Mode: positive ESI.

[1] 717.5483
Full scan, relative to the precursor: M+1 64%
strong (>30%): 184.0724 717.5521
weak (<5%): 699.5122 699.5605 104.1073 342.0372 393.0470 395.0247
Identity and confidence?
Best ion formula, uncertain: C39H78N2O7P+. Estimated probability 0.59. RT 181 s.
Peaks: 717.5521 = C39H78N2O7P+ (precursor); 184.0724 = C5H15NO4P+

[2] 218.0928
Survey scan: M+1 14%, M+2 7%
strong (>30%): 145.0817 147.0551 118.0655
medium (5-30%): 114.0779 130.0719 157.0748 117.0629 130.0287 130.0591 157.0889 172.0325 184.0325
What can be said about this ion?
The ion is C11H12N3O2+. A better scan would help confirm this. RT 179 s.

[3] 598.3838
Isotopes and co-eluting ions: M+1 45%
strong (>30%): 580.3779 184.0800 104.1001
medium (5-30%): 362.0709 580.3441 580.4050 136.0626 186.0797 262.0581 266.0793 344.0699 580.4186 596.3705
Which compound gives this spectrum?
Best ion formula, uncertain: C32H57NO7P+. A better scan would help confirm this. RT 182 s.

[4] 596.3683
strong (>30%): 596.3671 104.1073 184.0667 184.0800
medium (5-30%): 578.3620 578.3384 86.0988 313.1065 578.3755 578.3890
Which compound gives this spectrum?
The ion is C32H55NO7P+. A better scan would help confirm this. RT 182 s.

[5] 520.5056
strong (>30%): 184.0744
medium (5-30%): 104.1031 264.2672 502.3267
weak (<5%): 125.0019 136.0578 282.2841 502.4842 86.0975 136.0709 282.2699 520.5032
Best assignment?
Tentative formulas, best first: C34H66NO2+, score 0.34. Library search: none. The spectrum may be mixed. RT 179 s.

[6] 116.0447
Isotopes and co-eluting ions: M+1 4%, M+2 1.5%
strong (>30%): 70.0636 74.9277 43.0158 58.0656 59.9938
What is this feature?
Best ion formula, uncertain: C3H6N3O2+. Possibly formed in the source. Much of the strong signal is not assigned to this ion. RT 181 s.

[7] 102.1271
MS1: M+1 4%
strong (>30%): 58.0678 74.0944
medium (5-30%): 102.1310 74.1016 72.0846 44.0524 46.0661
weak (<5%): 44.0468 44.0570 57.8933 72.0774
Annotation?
The ion is C6H16N+. A better scan would help confirm this. Much of the strong signal is not assigned to this ion. RT 181 s.

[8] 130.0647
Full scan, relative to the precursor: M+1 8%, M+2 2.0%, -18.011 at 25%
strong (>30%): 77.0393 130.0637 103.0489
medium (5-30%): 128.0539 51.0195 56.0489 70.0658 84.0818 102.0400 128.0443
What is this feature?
The ion is C9H8N+. Possibly formed in the source. RT 182 s.

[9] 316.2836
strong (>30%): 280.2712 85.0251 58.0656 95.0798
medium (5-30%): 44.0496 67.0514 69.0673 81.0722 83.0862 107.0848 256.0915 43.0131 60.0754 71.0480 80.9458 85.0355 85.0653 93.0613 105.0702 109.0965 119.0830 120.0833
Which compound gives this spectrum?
Best ion formula, uncertain: C18H38NO3+. Much of the strong signal is not assigned to this ion. RT 181 s.

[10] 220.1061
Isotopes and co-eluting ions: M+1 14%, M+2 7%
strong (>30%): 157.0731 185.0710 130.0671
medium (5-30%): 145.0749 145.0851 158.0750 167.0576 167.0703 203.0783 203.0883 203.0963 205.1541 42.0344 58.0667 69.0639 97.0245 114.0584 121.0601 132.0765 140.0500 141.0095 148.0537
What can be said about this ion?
Best ion formula, uncertain: C11H14N3O2+. The call may need more than this one scan. Much of the strong signal is not assigned to this ion. RT 179 s.

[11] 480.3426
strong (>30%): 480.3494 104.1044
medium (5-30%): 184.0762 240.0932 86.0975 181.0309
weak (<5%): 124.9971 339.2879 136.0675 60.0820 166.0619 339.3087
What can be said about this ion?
The ion is C24H51NO6P+. A better scan would help confirm this. RT 181 s.

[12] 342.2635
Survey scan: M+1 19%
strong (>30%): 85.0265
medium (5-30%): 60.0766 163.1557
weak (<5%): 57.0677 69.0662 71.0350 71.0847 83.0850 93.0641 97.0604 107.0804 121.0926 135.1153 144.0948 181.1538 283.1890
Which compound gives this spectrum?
The ion is C19H36NO4+. A better scan would help confirm this. Much of the strong signal is not assigned to this ion. RT 180 s.

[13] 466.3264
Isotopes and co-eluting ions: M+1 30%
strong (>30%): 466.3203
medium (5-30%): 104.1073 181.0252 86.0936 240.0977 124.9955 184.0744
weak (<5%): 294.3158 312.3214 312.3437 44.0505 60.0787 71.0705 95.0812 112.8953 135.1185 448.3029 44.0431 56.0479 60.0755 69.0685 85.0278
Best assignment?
By mass alone: 104.1073 C5H14NO+, 44.0505 C2H6N+. Commonly read as 104.1073 (choline), though other structures fit. No formula scored well. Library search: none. RT 180 s.

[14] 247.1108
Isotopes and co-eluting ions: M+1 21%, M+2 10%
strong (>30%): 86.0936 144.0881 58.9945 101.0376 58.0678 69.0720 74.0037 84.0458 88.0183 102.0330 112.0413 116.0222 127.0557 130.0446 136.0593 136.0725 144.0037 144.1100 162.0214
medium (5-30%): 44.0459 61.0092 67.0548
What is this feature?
By mass alone: 84.0458 C4H6NO+, 67.0548 C5H7+. Commonly read as 84.0458 (glutamate or glutamine fragment), though other structures fit. No formula scored well. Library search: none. RT 181 s.

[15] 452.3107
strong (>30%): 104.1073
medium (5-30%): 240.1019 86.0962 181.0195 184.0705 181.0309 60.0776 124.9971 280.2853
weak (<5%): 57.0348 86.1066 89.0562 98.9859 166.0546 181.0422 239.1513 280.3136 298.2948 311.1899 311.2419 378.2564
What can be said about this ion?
By mass alone: 104.1073 C5H14NO+, 86.0962 C5H12N+. Commonly read as 104.1073 (choline), though other structures fit. No formula scored well. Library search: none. RT 181 s.

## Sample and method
Sample origin: Homo sapiens
Instrument: ABI Sciex 6600 TripleTOF
Material: Cultured cells
Genotype: circLARP2 knockout
Strain: PLC/PRF/5 (PLC) hepatocellular carcinoma cell line
Run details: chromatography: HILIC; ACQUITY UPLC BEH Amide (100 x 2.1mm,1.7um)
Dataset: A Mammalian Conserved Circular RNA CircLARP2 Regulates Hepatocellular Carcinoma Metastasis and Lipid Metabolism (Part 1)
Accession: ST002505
